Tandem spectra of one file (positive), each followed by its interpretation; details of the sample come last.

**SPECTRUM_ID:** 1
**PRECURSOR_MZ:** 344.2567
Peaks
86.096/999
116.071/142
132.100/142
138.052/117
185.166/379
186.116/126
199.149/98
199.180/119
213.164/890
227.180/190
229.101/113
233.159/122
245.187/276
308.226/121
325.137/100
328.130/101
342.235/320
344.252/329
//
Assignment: Ion C17H34N3O4+, likely [M+H]+ of C17H33N3O4; structure open. This scan alone may not settle the call. tR 171 s.
Candidates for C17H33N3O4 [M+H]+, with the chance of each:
0.15 Ile-Val-Ile, CCC(C)C(N)C(=O)NC(C(=O)NC(C(=O)O)C(C)CC)C(C)C
0.06 Leu-Val-Ile, CCC(C)C(NC(=O)C(NC(=O)C(N)CC(C)C)C(C)C)C(=O)O
0.04 Leu-Val-Leu, CC(C)CC(N)C(=O)NC(C(=O)NC(CC(C)C)C(=O)O)C(C)C
0.04 Val-Ile-Ile, CCC(C)C(NC(=O)C(NC(=O)C(N)C(C)C)C(C)CC)C(=O)O
0.04 Ile-Val-Leu, CCC(C)C(N)C(=O)NC(C(=O)NC(CC(C)C)C(=O)O)C(C)C
0.67 not listed
Fragment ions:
86.096: C5H12N+
116.071: C5H10NO2+
185.166: C10H21N2O+
199.149: C15H19+
199.180: C11H23N2O+
213.164: C16H21+
245.187: C12H25N2O3+ loss of C5H9NO

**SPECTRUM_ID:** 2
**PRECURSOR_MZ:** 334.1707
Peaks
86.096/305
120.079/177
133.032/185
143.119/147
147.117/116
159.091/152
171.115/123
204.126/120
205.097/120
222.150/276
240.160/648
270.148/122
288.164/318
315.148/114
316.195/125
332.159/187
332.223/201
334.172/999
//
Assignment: Ion C15H28NO5S+, likely [M+H]+ of C15H27NO5S; structure open. Likely class: Carboxylic acids and derivatives. This scan alone may not settle the call. tR 172 s.
Candidates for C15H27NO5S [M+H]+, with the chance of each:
0.13 CSCCC(NC(=O)CCCCCCCCC(=O)O)C(=O)O (in silico)
0.87 not listed
Fragment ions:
86.096: C5H12N+
133.032: C5H9O2S+
147.117: C11H15+
222.150: C13H20NO2+
240.160: C13H22NO3+ loss of C2H6O2S
288.164: C14H26NO3S+ loss of CH2O2
334.172: C15H28NO5S+ precursor

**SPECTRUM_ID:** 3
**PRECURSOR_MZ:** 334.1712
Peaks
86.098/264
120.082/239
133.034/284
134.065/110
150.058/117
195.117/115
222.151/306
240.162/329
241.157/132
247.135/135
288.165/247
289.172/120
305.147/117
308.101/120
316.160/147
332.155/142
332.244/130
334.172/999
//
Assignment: Ion C15H28NO5S+, likely [M+H]+ of C15H27NO5S; structure open. This scan alone may not settle the call. tR 173 s.
Candidates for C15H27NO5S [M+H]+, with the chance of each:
0.13 CSCCC(NC(=O)CCCCCCCCC(=O)O)C(=O)O (in silico)
0.87 not listed
Fragment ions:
86.098: C5H12N+
120.082: C8H10N+
133.034: C5H9O2S+
134.065: C5H12NOS+
150.058: C5H12NO2S+
222.151: C13H20NO2+
240.162: C13H22NO3+ loss of C2H6O2S
288.165: C14H26NO3S+ loss of CH2O2
316.160: C15H26NO4S+ loss of H2O
334.172: C15H28NO5S+ precursor

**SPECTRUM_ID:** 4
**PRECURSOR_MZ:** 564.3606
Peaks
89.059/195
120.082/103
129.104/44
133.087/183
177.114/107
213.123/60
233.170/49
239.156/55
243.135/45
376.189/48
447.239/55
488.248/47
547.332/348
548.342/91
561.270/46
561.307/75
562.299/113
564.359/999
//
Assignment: Tentative composition C24H54NO13+. tR 173 s.
Fragment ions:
89.059: C4H9O2+
133.087: C6H13O3+
177.114: C8H17O4+
547.332: C24H51O13+ loss of NH3
564.359: C24H54NO13+ precursor

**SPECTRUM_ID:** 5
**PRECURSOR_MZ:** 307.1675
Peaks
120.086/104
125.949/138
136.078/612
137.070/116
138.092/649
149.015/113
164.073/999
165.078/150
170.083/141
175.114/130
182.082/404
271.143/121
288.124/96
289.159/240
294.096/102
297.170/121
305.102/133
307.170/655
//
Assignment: Tentative composition C16H23N2O4+. tR 176 s.
Fragment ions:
137.070: C7H9N2O+
138.092: C8H12NO+
164.073: C9H10NO2+
170.083: C8H12NO3+
175.114: C12H15O+
182.082: C9H12NO3+
271.143: C16H19N2O2+ loss of 2 H2O
289.159: C16H21N2O3+ loss of H2O
307.170: C16H23N2O4+ precursor

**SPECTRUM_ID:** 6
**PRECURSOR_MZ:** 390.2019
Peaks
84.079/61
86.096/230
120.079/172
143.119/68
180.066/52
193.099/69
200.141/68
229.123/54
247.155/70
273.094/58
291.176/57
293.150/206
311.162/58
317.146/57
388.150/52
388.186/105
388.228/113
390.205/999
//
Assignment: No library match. No formula scored well. Fragments with one fitting formula: 86.096 C5H12N+. tR 176 s.

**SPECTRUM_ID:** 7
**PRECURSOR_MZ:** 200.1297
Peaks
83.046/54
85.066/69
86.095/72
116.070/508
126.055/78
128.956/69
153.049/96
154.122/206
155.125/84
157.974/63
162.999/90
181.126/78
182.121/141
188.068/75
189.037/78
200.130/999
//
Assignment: Ion C10H18NO3+, likely [M+H]+ of C10H17NO3; structure open. tR 177 s.

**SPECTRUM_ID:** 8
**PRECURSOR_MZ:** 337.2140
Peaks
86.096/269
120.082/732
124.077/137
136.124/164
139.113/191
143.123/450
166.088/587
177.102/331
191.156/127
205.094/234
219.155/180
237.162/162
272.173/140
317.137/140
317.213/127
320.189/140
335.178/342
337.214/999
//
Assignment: Tentative composition C18H29N2O4+. tR 177 s.
Candidates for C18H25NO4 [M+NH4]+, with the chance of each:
0.08 Asperumine, CC=C(C)C(=O)OCC1=CCN2CCC(OC(=O)C(C)=CC)C12
0.04 CC(C)=CC(=O)OCC1=CCN2CCC(OC(=O)C=C(C)C)C12
0.88 not listed
Fragment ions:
86.096: C5H12N+
120.082: C8H10N+
124.077: C7H10NO+
139.113: C9H15O+
166.088: C9H12NO2+
177.102: C10H13N2O+
191.156: C12H19N2+
237.162: C13H21N2O2+
320.189: C18H26NO4+ loss of NH3
337.214: C18H29N2O4+ precursor

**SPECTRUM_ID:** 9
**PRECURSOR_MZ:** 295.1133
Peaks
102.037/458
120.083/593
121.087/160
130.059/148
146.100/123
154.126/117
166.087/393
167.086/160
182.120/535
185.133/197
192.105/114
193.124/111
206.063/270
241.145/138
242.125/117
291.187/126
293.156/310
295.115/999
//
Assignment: Ion C14H19N2O3S+, likely [M+H]+ of C14H18N2O3S; structure open. This scan alone may not settle the call. tR 178 s.
Fragment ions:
102.037: C4H8NS+
120.083: C5H14NS+
166.087: C9H12NO2+
182.120: C10H16NO2+
193.124: C12H17O2+
206.063: C11H12NOS+ loss of C3H7NO2
295.115: C14H19N2O3S+ precursor

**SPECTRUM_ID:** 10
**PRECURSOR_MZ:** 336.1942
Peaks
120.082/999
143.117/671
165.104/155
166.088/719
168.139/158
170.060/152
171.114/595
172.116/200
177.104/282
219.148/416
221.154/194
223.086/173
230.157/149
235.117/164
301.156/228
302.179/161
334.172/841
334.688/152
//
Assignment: Ion C17H26N3O4+, likely [M+H]+ of C17H25N3O4; structure open. This scan alone may not settle the call. tR 178 s.
Fragment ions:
120.082: C8H10N+
143.117: C7H15N2O+
165.104: C9H13N2O+
166.088: C9H12NO2+
168.139: C10H18NO+
170.060: C11H8NO+
171.114: C8H15N2O2+
177.104: C10H13N2O+
221.154: C14H21O2+
223.086: C14H11N2O+
230.157: C15H20NO+
301.156: C17H21N2O3+ loss of H2O + NH3

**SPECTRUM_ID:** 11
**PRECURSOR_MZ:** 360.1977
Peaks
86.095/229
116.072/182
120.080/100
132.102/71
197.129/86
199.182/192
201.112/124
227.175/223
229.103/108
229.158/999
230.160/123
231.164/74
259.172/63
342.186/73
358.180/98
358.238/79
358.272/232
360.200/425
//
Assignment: Ion C16H30N3O4S+, likely [M+H]+ of C16H29N3O4S; structure open. tR 179 s.
Candidates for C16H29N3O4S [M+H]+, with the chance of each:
0.15 Met-Pro-Ile, CCC(C)C(NC(=O)C1CCCN1C(=O)C(N)CCSC)C(=O)O
0.05 Met-Pro-Leu, CSCCC(N)C(=O)N1CCCC1C(=O)NC(CC(C)C)C(=O)O
0.80 not listed
Fragment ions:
116.072: C5H10NO2+
120.080: C8H10N+
132.102: C6H14NO2+
197.129: C10H17N2O2+
199.182: C11H23N2O+
227.175: C12H23N2O2+
229.103: C10H17N2O2S+
229.158: C11H21N2O3+
342.186: C16H28N3O3S+ loss of H2O
360.200: C16H30N3O4S+ precursor

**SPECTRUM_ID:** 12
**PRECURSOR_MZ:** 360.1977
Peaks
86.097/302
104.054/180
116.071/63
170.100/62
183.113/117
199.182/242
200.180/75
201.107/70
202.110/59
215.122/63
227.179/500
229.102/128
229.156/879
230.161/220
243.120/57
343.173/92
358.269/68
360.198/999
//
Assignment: Ion C16H30N3O4S+, likely [M+H]+ of C16H29N3O4S; structure open. tR 180 s.
Candidates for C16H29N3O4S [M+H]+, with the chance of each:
0.15 Met-Pro-Ile, CCC(C)C(NC(=O)C1CCCN1C(=O)C(N)CCSC)C(=O)O
0.05 Met-Pro-Leu, CSCCC(N)C(=O)N1CCCC1C(=O)NC(CC(C)C)C(=O)O
0.80 not listed
Fragment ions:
86.097: C5H12N+
104.054: C4H10NS+
116.071: C5H10NO2+
170.100: C9H16NS+
183.113: C9H15N2O2+
199.182: C11H23N2O+
201.107: C9H17N2OS+
202.110: C9H16NO4+
215.122: C10H19N2OS+
229.102: C10H17N2O2S+
229.156: C11H21N2O3+
243.120: C11H19N2O2S+
343.173: C16H27N2O4S+ loss of NH3
360.198: C16H30N3O4S+ precursor

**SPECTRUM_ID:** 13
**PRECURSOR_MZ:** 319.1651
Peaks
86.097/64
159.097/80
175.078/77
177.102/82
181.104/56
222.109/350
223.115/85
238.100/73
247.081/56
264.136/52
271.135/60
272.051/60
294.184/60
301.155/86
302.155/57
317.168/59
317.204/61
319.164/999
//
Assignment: Tentative composition C17H23N2O4+. This scan alone may not settle the call. tR 180 s.

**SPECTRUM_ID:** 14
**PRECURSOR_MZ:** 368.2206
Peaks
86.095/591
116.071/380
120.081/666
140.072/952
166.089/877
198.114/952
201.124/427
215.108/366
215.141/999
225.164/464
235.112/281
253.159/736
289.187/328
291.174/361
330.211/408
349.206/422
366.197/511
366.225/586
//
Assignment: Ion C18H30N3O5+, likely [M+H]+ of C18H29N3O5; structure open. This scan alone may not settle the call. tR 180 s.
Fragment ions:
86.095: C5H12N+
116.071: C5H10NO2+
120.081: C8H10N+
140.072: C7H10NO2+
198.114: C10H16NO3+
201.124: C9H17N2O3+
215.141: C10H19N2O3+
225.164: C17H21+
291.174: C16H23N2O3+ loss of C2H7NO2

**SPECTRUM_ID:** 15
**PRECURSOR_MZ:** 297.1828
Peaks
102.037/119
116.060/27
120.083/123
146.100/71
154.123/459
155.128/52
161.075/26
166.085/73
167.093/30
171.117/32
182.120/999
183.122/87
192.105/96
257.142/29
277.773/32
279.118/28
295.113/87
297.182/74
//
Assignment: Ion C15H25N2O4+, likely [M+H]+ of C15H24N2O4; structure open. This scan alone may not settle the call. tR 181 s.
Fragment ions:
154.123: C9H16NO+
182.120: C10H16NO2+
192.105: C11H14NO2+
297.182: C15H25N2O4+ precursor

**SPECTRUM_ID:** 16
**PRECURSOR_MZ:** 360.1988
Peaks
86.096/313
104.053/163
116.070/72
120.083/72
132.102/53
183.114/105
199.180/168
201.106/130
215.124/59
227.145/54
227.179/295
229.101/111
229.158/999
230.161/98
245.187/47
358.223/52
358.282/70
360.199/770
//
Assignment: Tentative composition C16H30N3O4S+. tR 181 s.
Candidates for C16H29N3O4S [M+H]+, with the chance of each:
0.06 Met-Pro-Ile, CCC(C)C(NC(=O)C1CCCN1C(=O)C(N)CCSC)C(=O)O
0.04 Met-Pro-Leu, CSCCC(N)C(=O)N1CCCC1C(=O)NC(CC(C)C)C(=O)O
0.90 not listed
Fragment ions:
86.096: C5H12N+
104.053: C4H10NS+
120.083: C5H14NS+
132.102: C6H14NO2+
183.114: C9H15N2O2+
201.106: C9H17N2OS+
215.124: C10H19N2OS+
229.101: C10H17N2O2S+
245.187: C12H25N2O3+
360.199: C16H30N3O4S+ precursor

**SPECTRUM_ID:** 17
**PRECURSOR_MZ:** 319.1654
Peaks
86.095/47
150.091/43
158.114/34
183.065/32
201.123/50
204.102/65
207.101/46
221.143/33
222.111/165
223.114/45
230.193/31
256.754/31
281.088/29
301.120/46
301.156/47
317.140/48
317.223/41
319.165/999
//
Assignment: Tentative composition C17H23N2O4+. This scan alone may not settle the call. tR 182 s.

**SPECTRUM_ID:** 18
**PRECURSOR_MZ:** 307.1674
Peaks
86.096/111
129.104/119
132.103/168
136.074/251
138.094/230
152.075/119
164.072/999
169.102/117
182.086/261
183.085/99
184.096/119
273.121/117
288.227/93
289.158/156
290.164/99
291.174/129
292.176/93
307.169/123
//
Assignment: Ion C16H23N2O4+, likely [M+H]+ of C16H22N2O4; structure open. This scan alone may not settle the call. tR 184 s.
Fragment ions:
86.096: C5H12N+
129.104: C6H13N2O+
132.103: C6H14NO2+
164.072: C9H10NO2+
169.102: C13H13+
289.158: C16H21N2O3+ loss of H2O
307.169: C16H23N2O4+ precursor

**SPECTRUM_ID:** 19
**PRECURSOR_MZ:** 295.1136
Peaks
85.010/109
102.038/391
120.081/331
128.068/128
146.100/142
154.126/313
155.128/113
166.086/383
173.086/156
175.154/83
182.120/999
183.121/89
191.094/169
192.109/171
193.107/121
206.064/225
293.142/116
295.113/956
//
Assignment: Tentative composition C14H19N2O3S+. This scan alone may not settle the call. tR 184 s.
Fragment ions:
85.010: C4H5S+
102.038: C4H8NS+
120.081: C8H10N+
166.086: C9H12NO2+
182.120: C10H16NO2+
193.107: C12H17S+
206.064: C11H12NOS+ loss of C3H7NO2
295.113: C14H19N2O3S+ precursor

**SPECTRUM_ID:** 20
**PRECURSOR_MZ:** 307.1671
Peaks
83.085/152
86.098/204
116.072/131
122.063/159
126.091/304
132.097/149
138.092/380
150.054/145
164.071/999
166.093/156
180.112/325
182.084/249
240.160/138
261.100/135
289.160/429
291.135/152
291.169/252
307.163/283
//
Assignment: Ion C16H23N2O4+, likely [M+H]+ of C16H22N2O4; structure open. This scan alone may not settle the call. tR 185 s.
Fragment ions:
83.085: C6H11+
86.098: C5H12N+
116.072: C5H10NO2+
126.091: C7H12NO+
138.092: C8H12NO+
164.071: C9H10NO2+
182.084: C9H12NO3+
240.160: C13H22NO3+ loss of C3HNO
291.135: C15H19N2O4+ loss of CH4

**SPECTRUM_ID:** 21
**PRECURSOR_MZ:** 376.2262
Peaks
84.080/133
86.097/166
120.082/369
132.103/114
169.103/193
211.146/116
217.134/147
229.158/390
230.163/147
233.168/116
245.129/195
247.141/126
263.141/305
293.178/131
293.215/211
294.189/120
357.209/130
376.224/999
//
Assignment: Ion C20H30N3O4+, likely [M+H]+ of C20H29N3O4; structure open. This scan alone may not settle the call. tR 185 s.
Candidates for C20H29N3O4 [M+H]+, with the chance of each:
0.10 Ile-Phe-Pro, CCC(C)C(N)C(=O)NC(Cc1ccccc1)C(=O)N1CCCC1C(=O)O
0.10 Leu-Phe-Pro, CC(C)CC(N)C(=O)NC(Cc1ccccc1)C(=O)N1CCCC1C(=O)O
0.07 Phe-Leu-Pro, CC(C)CC(NC(=O)C(N)Cc1ccccc1)C(=O)N1CCCC1C(=O)O
0.06 Phe-Ile-Pro, CCC(C)C(NC(=O)C(N)Cc1ccccc1)C(=O)N1CCCC1C(=O)O
0.05 Phe-Pro-Ile, CCC(C)C(NC(=O)C1CCCN1C(=O)C(N)Cc1ccccc1)C(=O)O
0.62 not listed
Fragment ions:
84.080: C5H10N+
86.097: C5H12N+
120.082: C8H10N+
132.103: C6H14NO2+
169.103: C13H13+
211.146: C11H19N2O2+
217.134: C13H17N2O+
233.168: C14H21N2O+
245.129: C14H17N2O2+
263.141: C14H19N2O3+
293.178: C17H25O4+ loss of C3H5N3
293.215: C18H29O3+ loss of C2HN3O
376.224: C20H30N3O4+ precursor

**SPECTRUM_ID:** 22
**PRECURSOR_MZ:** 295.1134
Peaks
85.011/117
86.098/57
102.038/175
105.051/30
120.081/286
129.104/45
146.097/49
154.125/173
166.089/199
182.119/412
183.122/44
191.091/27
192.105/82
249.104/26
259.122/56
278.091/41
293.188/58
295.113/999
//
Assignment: Ion C14H19N2O3S+, likely [M+H]+ of C14H18N2O3S; structure open. Likely class: Carboxylic acids and derivatives. tR 185 s.
Candidates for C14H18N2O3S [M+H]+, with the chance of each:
0.47 CC1NC(C(=O)NC(Cc2ccccc2)C(=O)O)CS1
0.53 not listed
Fragment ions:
85.011: C4H5S+
86.098: C5H12N+
102.038: C4H8NS+
120.081: C8H10N+
129.104: C6H13N2O+
146.097: C10H12N+
154.125: C9H16NO+
166.089: C9H12NO2+
182.119: C10H16NO2+
191.091: C12H15S+
295.113: C14H19N2O3S+ precursor

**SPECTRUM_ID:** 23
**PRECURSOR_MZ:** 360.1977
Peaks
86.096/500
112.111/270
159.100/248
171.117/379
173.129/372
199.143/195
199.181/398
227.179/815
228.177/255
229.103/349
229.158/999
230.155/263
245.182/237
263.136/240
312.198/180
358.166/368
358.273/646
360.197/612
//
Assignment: Tentative composition C16H30N3O4S+. This scan alone may not settle the call. tR 186 s.
Fragment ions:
86.096: C5H12N+
171.117: C13H15+
173.129: C8H17N2O2+
199.181: C11H23N2O+
228.177: C13H26NS+
229.103: C10H17N2O2S+
230.155: C15H20NO+
360.197: C16H30N3O4S+ precursor

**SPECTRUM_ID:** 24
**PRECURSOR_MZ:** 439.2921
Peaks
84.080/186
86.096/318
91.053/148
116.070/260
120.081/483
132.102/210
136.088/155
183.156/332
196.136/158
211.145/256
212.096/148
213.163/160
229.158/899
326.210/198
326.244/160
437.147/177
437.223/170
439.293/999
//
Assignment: Ion C22H39N4O5+, likely [M+H]+ of C22H38N4O5; structure open. This scan alone may not settle the call. tR 187 s.
Candidates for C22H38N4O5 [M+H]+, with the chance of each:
0.06 CCC(C)C(N)C(=O)N1CCCC1C(=O)NC(CC(C)C)C(=O)N1CCCC1C(=O)O (in silico)
0.06 CC(C)CC(N)C(=O)N1CCCC1C(=O)NC(CC(C)C)C(=O)N1CCCC1C(=O)O (in silico)
0.04 CCC(C)C(NC(=O)C1CCCN1C(=O)C(N)CC(C)C)C(=O)N1CCCC1C(=O)O (in silico)
0.84 not listed
Fragment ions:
86.096: C5H12N+
116.070: C5H10NO2+
120.081: C8H10N+
132.102: C6H14NO2+
136.088: C7H10N3+
196.136: C11H18NO2+
211.145: C11H19N2O2+
213.163: C16H21+
326.210: C16H28N3O4+
326.244: C17H32N3O3+
439.293: C22H39N4O5+ precursor

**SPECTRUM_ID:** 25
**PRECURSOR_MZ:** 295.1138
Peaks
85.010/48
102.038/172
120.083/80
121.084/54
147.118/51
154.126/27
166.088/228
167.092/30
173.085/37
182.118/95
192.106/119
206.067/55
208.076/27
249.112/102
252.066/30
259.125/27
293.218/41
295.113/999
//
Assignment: Ion C14H19N2O3S+, likely [M+H]+ of C14H18N2O3S; structure open. tR 188 s.
Candidates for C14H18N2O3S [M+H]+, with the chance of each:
0.47 CC1NC(C(=O)NC(Cc2ccccc2)C(=O)O)CS1
0.53 not listed
Fragment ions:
85.010: C4H5S+
102.038: C4H8NS+
147.118: C11H15+
166.088: C9H12NO2+
182.118: C10H16NO2+
208.076: C14H10NO+ loss of H9NO2S
295.113: C14H19N2O3S+ precursor

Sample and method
Organism: Mus musculus
Acquired on: maXis
Study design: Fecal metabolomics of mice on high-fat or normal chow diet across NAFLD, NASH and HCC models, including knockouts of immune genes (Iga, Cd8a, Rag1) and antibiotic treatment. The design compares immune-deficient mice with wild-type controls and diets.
Sample: extract: ethanol-water (9:1); time: 11 months; genotype: Cd8a knockout; treatment: high-fat diet; health: NASH, HCC, CD8KO; strain: C57Bl/6; material: feces; method: reverse phase C18, ESI positive, maXis Impact HD; antibiotics: none
Dataset: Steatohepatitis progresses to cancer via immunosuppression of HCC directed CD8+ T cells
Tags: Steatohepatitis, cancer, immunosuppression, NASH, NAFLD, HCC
